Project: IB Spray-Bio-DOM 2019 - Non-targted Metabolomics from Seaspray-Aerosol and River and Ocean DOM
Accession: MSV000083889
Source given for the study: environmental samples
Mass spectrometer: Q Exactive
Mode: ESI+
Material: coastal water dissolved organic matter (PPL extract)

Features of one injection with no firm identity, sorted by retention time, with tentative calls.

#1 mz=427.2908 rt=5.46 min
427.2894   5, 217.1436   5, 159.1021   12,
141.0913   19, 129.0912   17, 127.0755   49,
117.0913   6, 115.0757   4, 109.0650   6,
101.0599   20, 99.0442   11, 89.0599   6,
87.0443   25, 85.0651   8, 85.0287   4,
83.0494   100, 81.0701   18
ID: Likely formula C20H42O9 ([M+H]+, ion C20H43O9+).
Structure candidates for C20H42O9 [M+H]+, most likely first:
- CC(O)COCC(COCC(C)O)(COCC(C)O)COCC(C)OCC(C)O (0.44)
- CC(O)COCC(CO)(COCC(C)OCC(C)O)COCC(C)OCC(C)O (0.18)
- other (0.38)
Fragment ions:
- 81.0701 C6H9+
- 83.0494 C5H7O+
- 85.0287 C4H5O2+
- 85.0651 C5H9O+
- 87.0443 C4H7O2+
- 89.0599 C4H9O2+
- 99.0442 C5H7O2+
- 101.0599 C5H9O2+
- 109.0650 C7H9O+
- 115.0757 C6H11O2+
- 117.0913 C6H13O2+
- 127.0755 C7H11O2+
- 129.0912 C7H13O2+
- 141.0913 C8H13O2+
- 159.1021 C8H15O3+
- 217.1436 C11H21O4+
- 427.2894 precursor

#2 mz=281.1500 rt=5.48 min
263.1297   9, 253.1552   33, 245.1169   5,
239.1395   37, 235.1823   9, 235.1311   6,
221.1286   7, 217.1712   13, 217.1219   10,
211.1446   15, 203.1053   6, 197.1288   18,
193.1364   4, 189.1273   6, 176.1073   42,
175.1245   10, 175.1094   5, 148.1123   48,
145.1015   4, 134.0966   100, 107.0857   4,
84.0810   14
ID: Ion formula C14H21N2O4+; adduct and structure open. Class: Carboxylic acids and derivatives. A better scan would help confirm this.
Structure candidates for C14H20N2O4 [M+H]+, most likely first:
- CC(=O)NC(CCCCn1c(C)ccc1C=O)C(=O)O (in silico) (0.12)
- CC(=O)NC1C=CC(CCC(NC(C)=O)C(=O)O)C=C1 (0.08)
- CC(=O)NC(CCCCn1cccc1C(C)=O)C(=O)O (in silico) (0.04)
- other (0.76)
Fragment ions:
- 84.0810 C5H10N+ (loss of C9H11NO4)
- 107.0857 C8H11+ (loss of C6H10N2O4)
- 134.0966 C9H12N+ (loss of C5H9NO4)
- 145.1015 C11H13+ (loss of C3H8N2O4)
- 148.1123 C10H14N+ (loss of C4H7NO4)
- 176.1073 C11H14NO+ (loss of C3H7NO3)
- 189.1273 C13H17O+ (loss of CH4N2O3)
- 197.1288 C10H17N2O2+ (loss of C4H4O2)
- 211.1446 C11H19N2O2+ (loss of C3H2O2)
- 221.1286 C12H17N2O2+ (loss of C2H4O2)
- 239.1395 C12H19N2O3+ (loss of C2H2O)
- 253.1552 C13H21N2O3+ (loss of CO)

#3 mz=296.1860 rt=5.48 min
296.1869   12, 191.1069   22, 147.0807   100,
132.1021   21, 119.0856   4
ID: Likely formula C16H25NO4 ([M+H]+, ion C16H26NO4+). Class: Benzene and substituted derivatives.
Structure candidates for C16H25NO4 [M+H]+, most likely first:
- Cc1cc(C)c(C(=O)OCCN(CCO)CCO)c(C)c1 (in silico) (0.10)
- other (0.90)
Fragment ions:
- 119.0856 C9H11+ (loss of C7H15NO4)
- 132.1021 C6H14NO2+ (loss of C10H12O2)
- 147.0807 C10H11O+ (loss of C6H15NO3)
- 191.1069 C12H15O2+ (loss of C4H11NO2)
- 296.1869 precursor

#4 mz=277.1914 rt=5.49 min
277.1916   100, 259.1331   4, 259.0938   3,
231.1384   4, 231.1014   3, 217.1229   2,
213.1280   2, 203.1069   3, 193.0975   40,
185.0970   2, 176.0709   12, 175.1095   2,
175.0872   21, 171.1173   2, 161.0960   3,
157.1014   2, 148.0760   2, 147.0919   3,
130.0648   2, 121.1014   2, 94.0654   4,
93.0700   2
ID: Likely formula C16H24N2O2 ([M+H]+, ion C16H25N2O2+).
Fragment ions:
- 93.0700 C7H9+ (loss of C9H16N2O2)
- 94.0654 C6H8N+ (loss of C10H17NO2)
- 121.1014 C9H13+ (loss of C7H12N2O2)
- 130.0648 C9H8N+ (loss of C7H17NO2)
- 147.0919 C9H11N2+ (loss of C7H14O2)
- 148.0760 C9H10NO+ (loss of C7H15NO)
- 157.1014 C12H13+ (loss of C4H12N2O2)
- 161.0960 C11H13O+ (loss of C5H12N2O)
- 171.1173 C13H15+ (loss of C3H10N2O2)
- 175.0872 C10H11N2O+ (loss of C6H14O)
- 176.0709 C10H10NO2+ (loss of C6H15N)
- 185.0970 C13H13O+ (loss of C3H12N2O)
- 193.0975 C10H13N2O2+ (loss of C6H12)
- 203.1069 C13H15O2+ (loss of C3H10N2)
- 213.1280 C15H17O+ (loss of CH8N2O)
- 217.1229 C14H17O2+ (loss of C2H8N2)
- 231.1384 C15H19O2+ (loss of CH6N2)
- 277.1916 precursor

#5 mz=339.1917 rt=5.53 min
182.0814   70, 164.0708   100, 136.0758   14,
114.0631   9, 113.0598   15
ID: Tentative formulas, best first: C17H27N2O5+ 0.88. If right, neutral C17H26N2O5, [M+H]+. Under C17H27N2O5+: fragments: 182.0814 C9H12NO3+, 164.0708 C9H10NO2+, 136.0758 C8H10NO+, 113.0598 C6H9O2+.

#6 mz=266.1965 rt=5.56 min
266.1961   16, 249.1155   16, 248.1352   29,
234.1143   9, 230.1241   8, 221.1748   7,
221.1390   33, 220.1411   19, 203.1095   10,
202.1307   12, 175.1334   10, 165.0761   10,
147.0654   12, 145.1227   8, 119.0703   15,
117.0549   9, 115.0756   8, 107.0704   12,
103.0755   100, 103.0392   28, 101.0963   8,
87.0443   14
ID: Best ion formula, uncertain: C12H28NO5+. Another ion of the same compound would help confirm this.
Fragment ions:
- 87.0443 C4H7O2+ (loss of C8H21NO3)
- 101.0963 C6H13O+ (loss of C6H15NO4)
- 103.0392 C4H7O3+ (loss of C8H21NO2)
- 103.0755 C5H11O2+ (loss of C7H17NO3)
- 107.0704 C4H11O3+ (loss of C8H17NO2)
- 115.0756 C6H11O2+ (loss of C6H17NO3)
- 117.0549 C5H9O3+ (loss of C7H19NO2)
- 119.0703 C5H11O3+ (loss of C7H17NO2)
- 145.1227 C8H17O2+ (loss of C4H11NO3)
- 165.0761 C6H13O5+ (loss of C6H15N)
- 175.1334 C9H19O3+ (loss of C3H9NO2)
- 221.1390 C10H21O5+ (loss of C2H7N)
- 221.1748 C11H25O4+ (loss of CH3NO)
- 266.1961 precursor

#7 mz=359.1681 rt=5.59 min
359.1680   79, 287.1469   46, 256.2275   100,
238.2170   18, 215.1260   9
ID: Best ion formula, uncertain: C15H28NaO8+. Another ion of the same compound would help confirm this.

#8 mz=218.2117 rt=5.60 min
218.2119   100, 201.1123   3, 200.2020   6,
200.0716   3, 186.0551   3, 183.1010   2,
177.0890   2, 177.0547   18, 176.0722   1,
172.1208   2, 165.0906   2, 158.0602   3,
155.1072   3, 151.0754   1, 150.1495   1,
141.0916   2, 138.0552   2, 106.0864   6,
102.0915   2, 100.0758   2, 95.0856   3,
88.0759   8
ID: Best ion formula, uncertain: C12H28NO2+.

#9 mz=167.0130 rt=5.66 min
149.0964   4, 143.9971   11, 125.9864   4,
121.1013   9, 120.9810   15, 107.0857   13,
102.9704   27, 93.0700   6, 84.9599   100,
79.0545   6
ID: Likely inorganic or metal-containing ion.

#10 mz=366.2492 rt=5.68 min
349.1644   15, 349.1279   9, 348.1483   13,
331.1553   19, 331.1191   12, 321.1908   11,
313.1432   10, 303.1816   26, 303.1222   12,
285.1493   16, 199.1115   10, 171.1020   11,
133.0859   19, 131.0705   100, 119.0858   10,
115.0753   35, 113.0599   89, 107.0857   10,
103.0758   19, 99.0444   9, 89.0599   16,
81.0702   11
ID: Likely formula C17H32O7 ([M+NH4]+, ion C17H36NO7+). A better scan would help confirm this.
Fragment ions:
- 81.0702 C6H9+
- 89.0599 C4H9O2+
- 99.0444 C5H7O2+
- 103.0758 C5H11O2+
- 107.0857 C8H11+
- 113.0599 C6H9O2+
- 115.0753 C6H11O2+
- 119.0858 C9H11+
- 131.0705 C6H11O3+
- 133.0859 C6H13O3+
- 171.1020 C9H15O3+ (loss of C8H21NO4)
- 199.1115 C14H15O+ (loss of C3H21NO6)
- 303.1816 C15H27O6+ (loss of C2H9NO)
- 321.1908 C15H29O7+ (loss of C2H7N)

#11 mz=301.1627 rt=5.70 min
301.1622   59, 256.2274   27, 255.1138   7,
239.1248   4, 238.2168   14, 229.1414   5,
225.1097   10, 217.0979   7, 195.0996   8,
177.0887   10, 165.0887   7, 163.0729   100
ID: Likely formula C11H20N6O4 ([M+H]+, ion C11H21N6O4+). A better scan would help confirm this.
Structure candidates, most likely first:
- COCNc1nc(N(CO)COC)nc(N(CO)COC)n1 as [M+H-H2O]+ (0.15)
- COCNc1nc(NC(C)=O)nc(N(COC)COC)n1 as [M+H]+ (0.06)
- COCN(CO)c1nc(NCO)nc(N(COC)COC)n1 as [M+H-H2O]+ (0.05)
- COCNc1nc(N(C)COC)nc(N(C=O)COC)n1 as [M+H]+ (0.03)
- other (0.71)
Fragment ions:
- 163.0729 C6H7N6+ (loss of C5H14O4)
- 165.0887 C6H9N6+ (loss of C5H12O4)
- 195.0996 C7H11N6O+ (loss of C4H10O3)
- 225.1097 C8H13N6O2+ (loss of C3H8O2)
- 229.1414 C8H17N6O2+ (loss of C3H4O2)
- 239.1248 C9H15N6O2+ (loss of C2H6O2)
- 301.1622 precursor

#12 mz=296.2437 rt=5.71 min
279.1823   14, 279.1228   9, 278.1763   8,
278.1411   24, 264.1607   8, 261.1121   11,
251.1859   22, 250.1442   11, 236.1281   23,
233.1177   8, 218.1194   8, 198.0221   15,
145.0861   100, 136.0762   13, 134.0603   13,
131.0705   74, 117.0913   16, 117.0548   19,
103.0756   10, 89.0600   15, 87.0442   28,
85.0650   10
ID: Likely formula C14H30O5 ([M+NH4]+, ion C14H34NO5+). A better scan would help confirm this.
Fragment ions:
- 85.0650 C5H9O+
- 87.0442 C4H7O2+
- 89.0600 C4H9O2+
- 103.0756 C5H11O2+ (loss of C9H23NO3)
- 117.0548 C5H9O3+ (loss of C9H25NO2)
- 117.0913 C6H13O2+ (loss of C8H21NO3)
- 131.0705 C6H11O3+ (loss of C8H23NO2)
- 145.0861 C7H13O3+ (loss of C7H21NO2)
- 251.1859 C12H27O5+ (loss of C2H7N)

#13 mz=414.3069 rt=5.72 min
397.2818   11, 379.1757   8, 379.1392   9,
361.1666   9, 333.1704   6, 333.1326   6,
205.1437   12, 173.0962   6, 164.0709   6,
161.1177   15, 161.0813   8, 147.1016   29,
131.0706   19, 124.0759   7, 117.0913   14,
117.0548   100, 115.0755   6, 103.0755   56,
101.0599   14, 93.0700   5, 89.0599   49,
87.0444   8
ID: Likely formula C19H40O8 ([M+NH4]+, ion C19H44NO8+). Class: Organooxygen compounds.
Fragment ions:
- 87.0444 C4H7O2+
- 89.0599 C4H9O2+
- 93.0700 C7H9+
- 101.0599 C5H9O2+
- 103.0755 C5H11O2+
- 115.0755 C6H11O2+
- 117.0548 C5H9O3+
- 117.0913 C6H13O2+
- 131.0706 C6H11O3+
- 147.1016 C7H15O3+
- 161.0813 C7H13O4+
- 161.1177 C8H17O3+
- 164.0709 C9H10NO2+
- 173.0962 C12H13O+
- 205.1437 C10H21O4+

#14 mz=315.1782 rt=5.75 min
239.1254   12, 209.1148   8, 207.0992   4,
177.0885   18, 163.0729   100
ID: Likely formula C14H28O6 ([M+Na]+, ion C14H28NaO6+). Another ion of the same compound would help confirm this.
Fragment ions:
- 209.1148 C10H18NaO3+ (loss of C4H10O3)
- 239.1254 C11H20NaO4+ (loss of C3H8O2)

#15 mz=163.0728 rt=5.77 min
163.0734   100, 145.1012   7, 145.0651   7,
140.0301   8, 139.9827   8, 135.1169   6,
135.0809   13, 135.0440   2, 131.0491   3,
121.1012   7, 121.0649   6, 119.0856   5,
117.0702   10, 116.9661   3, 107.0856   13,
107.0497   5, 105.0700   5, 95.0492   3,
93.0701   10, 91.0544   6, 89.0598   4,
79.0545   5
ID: Fragments with one fitting formula: 121.0649 C8H9O+, 107.0856 C8H11+, 107.0497 C7H7O+, 95.0492 C6H7O+, 93.0701 C7H9+, 91.0544 C7H7+, 89.0598 C4H9O2+, 79.0545 C6H7+. Possible markers: 91.0544 (benzyl or tropylium), 89.0598 (polyethylene glycol unit).

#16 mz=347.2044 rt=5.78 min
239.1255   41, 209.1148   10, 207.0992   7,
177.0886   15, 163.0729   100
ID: Tentatively COCNc1nc(N(COC)COC)nc(N(COC)COC)n1 (C13H26N6O5, [M+H]+). Class: Triazines.
Structure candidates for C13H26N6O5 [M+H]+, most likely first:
- COCNc1nc(N(COC)COC)nc(N(COC)COC)n1 (0.69)
- other (0.31)
Fragment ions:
- 163.0729 C6H7N6+ (loss of C7H20O5)
- 177.0886 C7H9N6+ (loss of C6H18O5)

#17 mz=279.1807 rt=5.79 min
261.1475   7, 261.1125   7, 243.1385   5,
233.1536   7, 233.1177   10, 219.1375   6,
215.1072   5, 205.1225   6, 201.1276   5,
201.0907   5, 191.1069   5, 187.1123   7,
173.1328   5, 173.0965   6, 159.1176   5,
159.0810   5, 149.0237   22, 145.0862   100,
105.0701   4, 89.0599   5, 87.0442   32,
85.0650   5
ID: Likely formula C13H26O6 ([M+H]+, ion C13H27O6+).
Fragment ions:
- 85.0650 C5H9O+ (loss of C8H18O5)
- 87.0442 C4H7O2+ (loss of C9H20O4)
- 89.0599 C4H9O2+ (loss of C9H18O4)
- 105.0701 C8H9+ (loss of C5H18O6)
- 145.0862 C7H13O3+ (loss of C6H14O3)
- 159.1176 C12H15+ (loss of CH12O6)
- 191.1069 C12H15O2+ (loss of CH12O4)

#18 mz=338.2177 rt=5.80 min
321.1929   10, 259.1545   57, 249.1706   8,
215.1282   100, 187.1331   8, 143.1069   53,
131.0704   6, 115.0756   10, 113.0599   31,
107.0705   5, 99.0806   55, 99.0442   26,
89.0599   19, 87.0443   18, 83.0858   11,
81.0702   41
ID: Likely formula C15H28O7 ([M+NH4]+, ion C15H32NO7+).
Fragment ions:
- 81.0702 C6H9+
- 83.0858 C6H11+
- 87.0443 C4H7O2+
- 89.0599 C4H9O2+
- 99.0442 C5H7O2+
- 99.0806 C6H11O+
- 107.0705 C4H11O3+
- 113.0599 C6H9O2+
- 115.0756 C6H11O2+
- 131.0704 C6H11O3+
- 143.1069 C8H15O2+ (loss of C7H17NO5)
- 187.1331 C10H19O3+ (loss of C5H13NO4)
- 249.1706 C12H25O5+ (loss of C3H7NO2)
- 259.1545 C13H23O5+ (loss of C2H9NO2)

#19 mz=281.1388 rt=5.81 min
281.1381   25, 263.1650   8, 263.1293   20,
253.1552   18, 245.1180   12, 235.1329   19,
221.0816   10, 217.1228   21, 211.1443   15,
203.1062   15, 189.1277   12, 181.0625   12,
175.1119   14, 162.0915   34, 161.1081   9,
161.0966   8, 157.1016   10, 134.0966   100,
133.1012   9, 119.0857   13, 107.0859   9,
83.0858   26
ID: Ion formula C15H21O5+; adduct and structure open.

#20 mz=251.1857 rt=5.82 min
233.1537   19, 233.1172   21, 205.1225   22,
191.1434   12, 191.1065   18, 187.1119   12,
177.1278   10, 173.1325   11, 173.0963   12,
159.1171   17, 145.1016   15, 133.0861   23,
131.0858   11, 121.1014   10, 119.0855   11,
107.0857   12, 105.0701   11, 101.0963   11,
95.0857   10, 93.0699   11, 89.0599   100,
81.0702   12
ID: Tentatively Tetraethyleneglycol monobutyl ether, CCCCOCCOCCOCCOCCO or a related isomer (C12H26O5, [M+H]+). Class: Organooxygen compounds.
Structure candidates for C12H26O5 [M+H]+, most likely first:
- Tetraethyleneglycol monobutyl ether, CCCCOCCOCCOCCOCCO (0.40)
- other (0.60)
Fragment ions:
- 81.0702 C6H9+ (loss of C6H18O5)
- 89.0599 C4H9O2+ (loss of C8H18O3)
- 93.0699 C7H9+ (loss of C5H18O5)
- 95.0857 C7H11+ (loss of C5H16O5)
- 101.0963 C6H13O+ (loss of C6H14O4)
- 105.0701 C8H9+ (loss of C4H18O5)
- 107.0857 C8H11+ (loss of C4H16O5)
- 119.0855 C9H11+ (loss of C3H16O5)
- 121.1014 C9H13+ (loss of C3H14O5)
- 131.0858 C10H11+ (loss of C2H16O5)
- 133.0861 C6H13O3+ (loss of C6H14O2)

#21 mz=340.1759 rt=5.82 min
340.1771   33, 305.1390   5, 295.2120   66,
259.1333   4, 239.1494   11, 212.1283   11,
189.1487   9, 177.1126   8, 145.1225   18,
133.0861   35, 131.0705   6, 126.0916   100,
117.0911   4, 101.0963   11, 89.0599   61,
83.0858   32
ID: Best ion formula, uncertain: C17H26NO6+.
Fragment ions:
- 83.0858 C6H11+
- 89.0599 C4H9O2+
- 101.0963 C6H13O+
- 117.0911 C6H13O2+
- 131.0705 C6H11O3+
- 133.0861 C6H13O3+
- 145.1225 C8H17O2+ (loss of C9H9NO4)
- 177.1126 C8H17O4+ (loss of C9H9NO2)
- 189.1487 C10H21O3+ (loss of C7H5NO3)
- 212.1283 C11H18NO3+ (loss of C6H8O3)
- 259.1333 C16H19O3+ (loss of CH7NO3)
- 305.1390 C17H21O5+ (loss of H2O + NH3)
- 340.1771 precursor

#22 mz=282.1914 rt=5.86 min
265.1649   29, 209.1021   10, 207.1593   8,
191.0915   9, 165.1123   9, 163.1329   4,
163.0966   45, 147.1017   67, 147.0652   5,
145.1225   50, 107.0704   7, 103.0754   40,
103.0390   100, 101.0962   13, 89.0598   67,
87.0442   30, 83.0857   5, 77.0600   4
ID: Tentatively 2-[2-[2-(2-butoxyethoxy)ethoxy]ethoxy]acetic acid, CCCCOCCOCCOCCOCC(=O)O (C12H24O6, [M+NH4]+). Class: Carboxylic acids and derivatives.
Structure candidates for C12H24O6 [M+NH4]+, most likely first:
- 2-[2-[2-(2-butoxyethoxy)ethoxy]ethoxy]acetic acid, CCCCOCCOCCOCCOCC(=O)O (0.52)
- other (0.48)
Fragment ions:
- 77.0600 C3H9O2+
- 83.0857 C6H11+ (loss of C6H17NO6)
- 87.0442 C4H7O2+ (loss of C8H21NO4)
- 89.0598 C4H9O2+ (loss of C8H19NO4)
- 101.0962 C6H13O+ (loss of C6H15NO5)
- 103.0390 C4H7O3+ (loss of C8H21NO3)
- 103.0754 C5H11O2+ (loss of C7H17NO4)
- 107.0704 C4H11O3+ (loss of C8H17NO3)
- 145.1225 C8H17O2+ (loss of C4H11NO4)
- 147.0652 C6H11O4+ (loss of C6H17NO2)
- 147.1017 C7H15O3+ (loss of C5H13NO3)
- 163.0966 C7H15O4+ (loss of C5H13NO2)
- 163.1329 C8H19O3+ (loss of C4H9NO3)
- 165.1123 C7H17O4+ (loss of C5H11NO2)
- 207.1593 C10H23O4+ (loss of C2H5NO2)
- 209.1021 C8H17O6+ (loss of C4H11N)
- 265.1649 C12H25O6+ (loss of NH3)
